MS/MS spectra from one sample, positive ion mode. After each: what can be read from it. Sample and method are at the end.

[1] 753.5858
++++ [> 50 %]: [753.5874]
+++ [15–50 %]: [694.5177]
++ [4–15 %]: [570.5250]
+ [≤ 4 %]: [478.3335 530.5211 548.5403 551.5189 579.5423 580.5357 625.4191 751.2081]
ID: C41H83N2NaO6P+; most likely C41H83N2O6P as [M+Na]+. No structure assigned. Retention 6.5 min.

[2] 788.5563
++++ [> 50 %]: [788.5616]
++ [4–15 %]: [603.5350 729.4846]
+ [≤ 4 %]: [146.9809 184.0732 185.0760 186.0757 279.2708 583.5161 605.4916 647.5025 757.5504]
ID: Precursor loses C3H9N to 729.4846. Probably PC O-36:5, C44H80NO7P, as [M+Na]+. A better scan would help confirm this. Retention 6.5 min.

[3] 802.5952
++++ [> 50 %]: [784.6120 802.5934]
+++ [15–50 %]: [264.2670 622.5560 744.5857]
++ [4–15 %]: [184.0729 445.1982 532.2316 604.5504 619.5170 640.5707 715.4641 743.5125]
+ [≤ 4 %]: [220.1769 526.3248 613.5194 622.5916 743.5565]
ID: Peaks explained: 743.5565 C42H80O8P+, 622.5916 C43H76NO+, 604.5504 C35H74NO6+, 184.0729 C5H15NO4P+. Tentative composition C44H85NO9P+. Retention 6.5 min.

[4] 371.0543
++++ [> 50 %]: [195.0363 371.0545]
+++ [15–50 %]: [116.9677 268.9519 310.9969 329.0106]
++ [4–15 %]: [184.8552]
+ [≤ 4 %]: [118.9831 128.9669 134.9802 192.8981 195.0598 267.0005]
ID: Reads as metal adduct ion. Retention 6.6 min.

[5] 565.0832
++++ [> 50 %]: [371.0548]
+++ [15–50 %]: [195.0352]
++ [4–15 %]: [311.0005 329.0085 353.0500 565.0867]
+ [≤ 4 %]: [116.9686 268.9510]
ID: Ranked ion formulas (unconfirmed): C16H27N2O16P2+, score 0.27. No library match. Retention 6.6 min.

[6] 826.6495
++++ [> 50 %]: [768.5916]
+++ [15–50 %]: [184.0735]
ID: Tentative composition C47H90N2O7P+. The selected precursor is its M+1 isotope peak. Retention 6.6 min.

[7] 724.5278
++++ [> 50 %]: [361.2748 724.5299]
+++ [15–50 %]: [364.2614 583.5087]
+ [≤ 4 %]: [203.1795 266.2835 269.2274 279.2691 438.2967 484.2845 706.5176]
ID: Precursor loses C2H8NO4P to 583.5087. Fragment formulas: 583.5087 C39H67O3+, 484.2845 C25H43NO6P+, 364.2614 C18H39NO4P+, 361.2748 C23H37O3+. Tentatively the lipid PE O-36:5 (C41H74NO7P, [M+H]+). Retention 6.6 min.

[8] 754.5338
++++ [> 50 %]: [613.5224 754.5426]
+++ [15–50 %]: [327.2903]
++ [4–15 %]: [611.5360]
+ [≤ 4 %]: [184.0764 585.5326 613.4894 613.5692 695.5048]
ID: Ranked ion formulas (unconfirmed): C40H78NNaO8P+, score 0.28. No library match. Retention 6.7 min.

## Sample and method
Source: Rattus norvegicus
Method: QTOF positive mode
Material: plasma
Dataset: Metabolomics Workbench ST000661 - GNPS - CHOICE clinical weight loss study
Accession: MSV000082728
